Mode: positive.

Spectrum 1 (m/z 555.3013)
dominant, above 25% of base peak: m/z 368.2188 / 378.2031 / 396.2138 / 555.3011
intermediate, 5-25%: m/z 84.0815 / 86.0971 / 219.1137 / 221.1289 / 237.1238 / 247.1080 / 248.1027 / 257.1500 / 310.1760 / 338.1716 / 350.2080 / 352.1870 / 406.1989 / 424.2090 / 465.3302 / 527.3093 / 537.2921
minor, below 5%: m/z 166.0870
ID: Low-mass fragments fit 86.0971 C5H12N+, 84.0815 C5H10N+. Tentative formulas, best first: C26H43N4O9+ 0.16. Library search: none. RT = 6.1 min

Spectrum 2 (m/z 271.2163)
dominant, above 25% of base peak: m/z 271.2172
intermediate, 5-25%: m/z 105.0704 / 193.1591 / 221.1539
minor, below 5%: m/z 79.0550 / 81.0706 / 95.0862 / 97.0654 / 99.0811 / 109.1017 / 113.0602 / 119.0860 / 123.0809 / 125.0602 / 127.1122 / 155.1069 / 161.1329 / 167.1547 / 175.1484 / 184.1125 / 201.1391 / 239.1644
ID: Ion formula probably C18H27N2+. This scan alone may not settle the call. RT = 6.3 min

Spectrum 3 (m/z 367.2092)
dominant, above 25% of base peak: m/z 367.2092 [precursor]
intermediate, 5-25%: m/z 331.1905 / 349.1996 [C18H30NaO5+]
minor, below 5%: m/z 79.0550 [C6H7+] / 81.0706 [C6H9+] / 93.0705 [C7H9+] / 95.0861 [C7H11+] / 105.0706 [C8H9+] / 107.0861 [C8H11+] / 109.1019 [C8H13+] / 119.0859 [C9H11+] / 121.1017 [C9H13+] / 131.0856 [C10H11+] / 133.1014 [C10H13+] / 145.1017 [C11H13+] / 147.1171 [C11H15+] / 252.0850 / 280.0801 / 285.1854 / 303.1965 / 311.0994 / 313.1801
ID: Ion formula probably C18H32NaO6+. RT = 6.3 min

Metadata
Source: Mus musculus
Acquired on: Q Exactive
Preparation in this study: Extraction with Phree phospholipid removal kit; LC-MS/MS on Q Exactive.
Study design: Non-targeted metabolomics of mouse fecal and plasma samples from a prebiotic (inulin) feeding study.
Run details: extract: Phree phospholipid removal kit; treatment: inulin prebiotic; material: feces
Project: Plasma and Fecal Samples
